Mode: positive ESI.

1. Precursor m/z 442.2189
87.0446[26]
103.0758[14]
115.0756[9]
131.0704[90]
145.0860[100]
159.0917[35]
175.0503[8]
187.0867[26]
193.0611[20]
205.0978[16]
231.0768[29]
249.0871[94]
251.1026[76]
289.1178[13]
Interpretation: Fragments with one fitting formula: 145.0860 C7H13O3+, 131.0704 C6H11O3+, 115.0756 C6H11O2+, 103.0758 C5H11O2+, 87.0446 C4H7O2+. RT 8.0 min.

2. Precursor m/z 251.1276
131.0856[33] [C10H11+]
145.1012[45] [C11H13+]
149.0961[40] [C10H13O+]
163.1118[35] [C11H15O+ (loss of C3H4O3)]
173.0962[44] [C12H13O+ (loss of C2H6O3)]
177.0910[38] [C11H13O2+ (loss of C3H6O2)]
191.0703[42] [C11H11O3+ (loss of C3H8O)]
191.1066[77] [C12H15O2+ (loss of C2H4O2)]
205.0495[22]
205.1224[22] [C13H17O2+ (loss of CH2O2)]
219.0653[100]
219.1005[41]
233.1541[30]
251.1284[42] [precursor]
Interpretation: C14H19O4+; most likely C14H18O4 as [M+H]+. No structure assigned. Estimated probability 0.82. RT 7.8 min.

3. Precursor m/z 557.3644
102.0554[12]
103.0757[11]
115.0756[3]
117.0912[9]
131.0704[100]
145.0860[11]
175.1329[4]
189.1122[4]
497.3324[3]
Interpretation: Tentative formulas, best first: C25H53N2O11+ (score 0.18, explains 90%). Fragments with one fitting formula: 145.0860 C7H13O3+, 131.0704 C6H11O3+, 117.0912 C6H13O2+, 103.0757 C5H11O2+, 102.0554 C4H8NO2+. RT 7.8 min.

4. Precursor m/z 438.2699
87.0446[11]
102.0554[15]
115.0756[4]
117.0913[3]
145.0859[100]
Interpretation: Tentative formulas, best first: C20H40NO9+ (score 0.81, explains 84%). Under C20H40NO9+: peaks explained: 145.0859 C7H13O3+, 115.0756 C6H11O2+, 87.0446 C4H7O2+. RT 7.7 min.

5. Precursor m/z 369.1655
85.0653[2]
87.0446[20] [C4H7O2+]
88.0479[3]
131.0704[13] [C6H11O3+]
132.0737[7]
145.0859[100] [C7H13O3+]
146.0893[46]
163.0966[4] [C7H15O4+]
175.0504[8] [C9H7N2O2+]
193.0610[6] [C9H9N2O3+]
207.0768[8] [C10H11N2O3+]
259.1326[3]
265.1181[4]
277.1430[3]
Interpretation: Best ion formula, uncertain: C17H25N2O7+. Estimated probability 0.56. RT 7.6 min.

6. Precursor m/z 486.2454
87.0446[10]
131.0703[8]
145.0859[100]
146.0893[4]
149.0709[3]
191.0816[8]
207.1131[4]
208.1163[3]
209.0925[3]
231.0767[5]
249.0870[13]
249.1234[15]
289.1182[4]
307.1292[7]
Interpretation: Fragments with one fitting formula: 131.0703 C6H11O3+, 87.0446 C4H7O2+. RT 7.9 min.

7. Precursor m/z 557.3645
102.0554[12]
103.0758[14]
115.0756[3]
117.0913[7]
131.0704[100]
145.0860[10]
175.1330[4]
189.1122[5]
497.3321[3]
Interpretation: Fragments with one fitting formula: 145.0860 C7H13O3+, 131.0704 C6H11O3+, 117.0913 C6H13O2+, 103.0758 C5H11O2+, 102.0554 C4H8NO2+. RT 8.0 min.

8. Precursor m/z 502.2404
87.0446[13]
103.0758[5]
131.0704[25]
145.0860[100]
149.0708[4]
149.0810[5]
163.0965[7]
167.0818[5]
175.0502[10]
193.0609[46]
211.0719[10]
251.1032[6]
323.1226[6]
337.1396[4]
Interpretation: Fragments with one fitting formula: 167.0818 C8H11N2O2+, 149.0810 C6H13O4+, 145.0860 C7H13O3+, 131.0704 C6H11O3+, 103.0758 C5H11O2+, 87.0446 C4H7O2+. RT 7.9 min.

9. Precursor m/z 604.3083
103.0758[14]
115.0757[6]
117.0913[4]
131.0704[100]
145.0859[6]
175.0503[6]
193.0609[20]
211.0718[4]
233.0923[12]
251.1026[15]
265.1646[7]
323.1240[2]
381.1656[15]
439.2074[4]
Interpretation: Fragments with one fitting formula: 145.0859 C7H13O3+, 131.0704 C6H11O3+, 115.0757 C6H11O2+, 103.0758 C5H11O2+. RT 7.9 min.

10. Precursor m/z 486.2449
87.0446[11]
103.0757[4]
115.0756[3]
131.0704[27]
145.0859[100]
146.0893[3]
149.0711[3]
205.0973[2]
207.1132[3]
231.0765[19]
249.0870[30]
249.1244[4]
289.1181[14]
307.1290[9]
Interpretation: Fragments with one fitting formula: 145.0859 C7H13O3+, 131.0704 C6H11O3+, 87.0446 C4H7O2+. RT 7.8 min.

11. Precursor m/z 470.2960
87.0446[6] [C4H7O2+]
103.0758[13] [C5H11O2+]
115.0757[5] [C6H11O2+]
117.0549[2]
117.0913[7] [C6H13O2+]
131.0704[100] [C6H11O3+]
145.0860[36] [C7H13O3+]
175.1330[3]
189.1131[4] [C9H17O4+]
192.0768[3]
205.0979[2]
210.0875[3]
249.0875[3]
250.1186[7]
Interpretation: C21H44NO10+; most likely C21H40O10 as [M+NH4]+. No structure assigned. Estimated probability 0.82. RT 7.7 min.
Structure candidates for C21H40O10 [M+NH4]+, most likely first: C=COCCOCCOCCOCCOCCOCCOCCOCCC(=O)OCC 18% | something else 82%

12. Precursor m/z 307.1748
87.0446[33] [C4H7O2+]
145.0860[100] [C7H13O3+]
171.0804[9]
173.0961[8] [C12H13O+]
187.1117[8] [C13H15O+]
215.0704[22]
215.1057[9]
229.0860[8]
229.1223[11]
243.0651[13]
247.0965[8]
247.1327[12]
275.0911[24]
275.1272[11]
Interpretation: Best ion formula, uncertain: C14H27O7+. Estimated probability 0.56. RT 7.7 min.

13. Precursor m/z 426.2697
87.0446[6] [C4H7O2+]
103.0757[15] [C5H11O2+]
117.0913[4] [C6H13O2+]
131.0704[100] [C6H11O3+]
145.0859[66] [C7H13O3+]
189.1120[4]
Interpretation: C19H40NO9+; most likely C19H36O9 as [M+NH4]+. No structure assigned. Estimated probability 0.85. RT 7.8 min.

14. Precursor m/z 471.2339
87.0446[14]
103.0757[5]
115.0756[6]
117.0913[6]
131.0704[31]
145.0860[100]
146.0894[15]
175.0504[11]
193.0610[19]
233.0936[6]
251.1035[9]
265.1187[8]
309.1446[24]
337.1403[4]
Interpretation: Tentative formulas, best first: C22H35N2O9+ (score 0.22, explains 87%). Fragments with one fitting formula: 145.0860 C7H13O3+, 131.0704 C6H11O3+, 117.0913 C6H13O2+, 115.0756 C6H11O2+, 87.0446 C4H7O2+. RT 8.0 min.

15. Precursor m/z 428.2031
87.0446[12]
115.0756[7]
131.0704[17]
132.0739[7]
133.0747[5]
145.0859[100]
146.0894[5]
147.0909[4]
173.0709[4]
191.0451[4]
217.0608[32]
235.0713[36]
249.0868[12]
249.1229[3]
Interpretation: Fragments with one fitting formula: 145.0859 C7H13O3+, 131.0704 C6H11O3+, 115.0756 C6H11O2+, 87.0446 C4H7O2+. RT 7.7 min.

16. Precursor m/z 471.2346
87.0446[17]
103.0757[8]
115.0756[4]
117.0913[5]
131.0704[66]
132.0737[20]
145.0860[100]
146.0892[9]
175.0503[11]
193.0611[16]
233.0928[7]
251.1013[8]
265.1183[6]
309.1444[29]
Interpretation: Fragments with one fitting formula: 145.0860 C7H13O3+, 131.0704 C6H11O3+, 117.0913 C6H13O2+, 103.0757 C5H11O2+, 87.0446 C4H7O2+. RT 7.7 min.

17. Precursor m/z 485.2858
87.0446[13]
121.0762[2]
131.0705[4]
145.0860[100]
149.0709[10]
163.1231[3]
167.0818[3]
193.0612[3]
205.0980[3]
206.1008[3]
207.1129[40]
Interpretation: Tentative formulas, best first: C24H41N2O8+ (score 0.63, explains 84%). Under C24H41N2O8+: assigned ions: 207.1129 C11H15N2O2+, 149.0709 C8H9N2O+, 145.0860 C7H13O3+, 87.0446 C4H7O2+. RT 8.0 min.

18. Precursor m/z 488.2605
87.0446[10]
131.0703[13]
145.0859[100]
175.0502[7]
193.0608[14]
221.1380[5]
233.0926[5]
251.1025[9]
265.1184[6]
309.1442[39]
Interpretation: Fragments with one fitting formula: 131.0703 C6H11O3+, 87.0446 C4H7O2+. RT 7.7 min.

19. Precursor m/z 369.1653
85.0653[3]
87.0445[30] [C4H7O2+]
131.0704[9] [C6H11O3+]
132.0736[3]
145.0859[100] [C7H13O3+]
146.0892[19]
147.0552[4]
163.0965[8] [C7H15O4+]
175.0501[15] [C9H7N2O2+]
193.0608[13] [C9H9N2O3+]
207.0766[17] [C10H11N2O3+]
225.0874[3]
259.1327[3]
265.1183[5] [C13H17N2O4+]
Interpretation: Best ion formula, uncertain: C17H25N2O7+. Estimated probability 0.56. RT 7.7 min.

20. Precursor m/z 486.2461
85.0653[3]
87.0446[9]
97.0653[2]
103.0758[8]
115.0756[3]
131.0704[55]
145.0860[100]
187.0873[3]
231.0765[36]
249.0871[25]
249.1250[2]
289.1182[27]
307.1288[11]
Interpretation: Fragments with one fitting formula: 145.0860 C7H13O3+, 131.0704 C6H11O3+, 103.0758 C5H11O2+, 87.0446 C4H7O2+. RT 7.7 min.

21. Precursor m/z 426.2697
85.0653[3]
87.0446[7] [C4H7O2+]
103.0757[14] [C5H11O2+]
115.0756[3]
117.0913[4] [C6H13O2+]
131.0704[100] [C6H11O3+]
145.0859[80] [C7H13O3+]
189.1122[4] [C9H17O4+]
Interpretation: C19H40NO9+; most likely C19H36O9 as [M+NH4]+. No structure assigned. Estimated probability 0.85. RT 7.9 min.

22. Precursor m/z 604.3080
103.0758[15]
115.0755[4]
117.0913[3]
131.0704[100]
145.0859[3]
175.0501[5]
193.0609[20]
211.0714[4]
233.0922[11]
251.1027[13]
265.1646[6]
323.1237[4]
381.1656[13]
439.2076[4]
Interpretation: Fragments with one fitting formula: 131.0704 C6H11O3+, 103.0758 C5H11O2+. RT 8.0 min.

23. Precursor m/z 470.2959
85.0654[3]
87.0446[11] [C4H7O2+]
97.0654[3]
99.0445[2]
103.0759[4] [C5H11O2+]
115.0757[14] [C6H11O2+]
117.0549[6] [C5H9O3+]
117.0913[4] [C6H13O2+]
131.0704[41] [C6H11O3+]
143.0705[3]
145.0860[100] [C7H13O3+]
146.0894[6]
175.0966[4]
249.0879[5]
Interpretation: C21H44NO10+; most likely C21H40O10 as [M+NH4]+. No structure assigned. Estimated probability 0.83. RT 7.9 min.
Structure candidates for C21H40O10 [M+NH4]+, most likely first: C=COCCOCCOCCOCCOCCOCCOCCOCCC(=O)OCC 19% | something else 81%

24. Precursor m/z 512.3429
97.0653[5] [C6H9O+]
103.0758[12] [C5H11O2+]
115.0756[17] [C6H11O2+]
117.0913[5] [C6H13O2+]
131.0704[100] [C6H11O3+]
145.0859[12] [C7H13O3+]
189.1122[3]
231.0775[3]
Interpretation: Best ion formula, uncertain: C24H50NO10+. Estimated probability 0.59. RT 7.9 min.

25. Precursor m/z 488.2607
87.0446[10] [C4H7O2+]
103.0757[3]
117.0912[3]
131.0704[21] [C6H11O3+]
145.0860[100] [C7H13O3+]
175.0503[8]
193.0609[17]
207.0773[2]
221.1381[5]
233.0930[4]
251.1030[10]
265.1185[10]
309.1443[36]
337.1393[2]
Interpretation: Best ion formula, uncertain: C25H39NNaO7+. Another ion of the same compound would help confirm this. Estimated probability 0.66. RT 7.9 min.

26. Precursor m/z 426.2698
85.0654[2]
87.0446[6] [C4H7O2+]
101.0601[2]
103.0758[12] [C5H11O2+]
115.0756[3]
117.0912[4] [C6H13O2+]
131.0704[100] [C6H11O3+]
143.0703[2]
145.0860[54] [C7H13O3+]
189.0757[4]
189.1121[5] [C9H17O4+]
Interpretation: C19H40NO9+; most likely C19H36O9 as [M+NH4]+. No structure assigned. Estimated probability 0.85. RT 8.0 min.

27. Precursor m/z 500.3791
87.0446[13] [C4H7O2+]
97.0653[6] [C6H9O+]
99.0809[5] [C6H11O+]
101.0965[4] [C6H13O+]
115.0757[26] [C6H11O2+]
117.0549[11] [C5H9O3+]
117.0913[100] [C6H13O2+]
131.0704[71] [C6H11O3+]
145.0860[92] [C7H13O3+]
175.0978[5] [C8H15O4+]
175.1329[39] [C9H19O3+]
233.1746[16] [C12H25O4+]
251.1855[4]
483.3555[4]
Interpretation: Likely PPG (8), CC(O)COC(C)COC(C)COC(C)COC(C)COC(C)COC(C)COC(C)CO or a close isomer (C24H50O9, [M+NH4]+). Estimated probability 0.78. RT 7.7 min.
Structure candidates for C24H50O9 [M+NH4]+, most likely first: PPG (8), CC(O)COC(C)COC(C)COC(C)COC(C)COC(C)COC(C)COC(C)CO 22% | OCCCOCCCOCCCOCCCOCCCOCCCOCCCOCCCO 10% | something else 68%

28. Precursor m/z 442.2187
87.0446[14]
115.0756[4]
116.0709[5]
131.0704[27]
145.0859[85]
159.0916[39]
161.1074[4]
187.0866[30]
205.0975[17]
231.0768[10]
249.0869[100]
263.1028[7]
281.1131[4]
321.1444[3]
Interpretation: Fragments with one fitting formula: 145.0859 C7H13O3+, 131.0704 C6H11O3+, 87.0446 C4H7O2+. RT 7.8 min.

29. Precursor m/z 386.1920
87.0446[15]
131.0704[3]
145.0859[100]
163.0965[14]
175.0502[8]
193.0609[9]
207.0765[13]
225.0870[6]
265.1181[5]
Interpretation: Tentative formulas, best first: C17H28N3O7+ (score 0.21, explains 71%). Fragments with one fitting formula: 145.0859 C7H13O3+, 87.0446 C4H7O2+. RT 7.7 min.

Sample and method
Source given for the study: environmental samples
MS platform: Q Exactive
Preparation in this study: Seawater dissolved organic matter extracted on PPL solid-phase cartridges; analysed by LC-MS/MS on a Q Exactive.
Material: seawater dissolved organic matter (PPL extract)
Setting: coastal survey (MBHUI)
Extract: PPL solid phase extraction
Project: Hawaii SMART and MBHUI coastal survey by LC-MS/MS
Keywords: DOM, Hawaii, Non-targeted LC-MS/MS
